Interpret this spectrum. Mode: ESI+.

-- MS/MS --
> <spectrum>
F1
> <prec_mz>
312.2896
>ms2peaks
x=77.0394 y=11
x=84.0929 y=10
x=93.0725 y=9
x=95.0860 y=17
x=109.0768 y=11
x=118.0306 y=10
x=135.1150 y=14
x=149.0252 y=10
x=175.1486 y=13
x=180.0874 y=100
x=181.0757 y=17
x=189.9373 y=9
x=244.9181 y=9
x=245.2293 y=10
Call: Fragments with one fitting formula: 109.0768 C6H9N2+, 95.0860 C7H11+, 77.0394 C6H5+. RT 0.7 min.

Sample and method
Species: Homo sapiens
Instrument: maXis
Study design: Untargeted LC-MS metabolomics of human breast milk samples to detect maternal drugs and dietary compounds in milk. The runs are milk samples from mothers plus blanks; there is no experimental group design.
This injection: method: RPLC positive mode, maXis impact HD; material: breast milk
Data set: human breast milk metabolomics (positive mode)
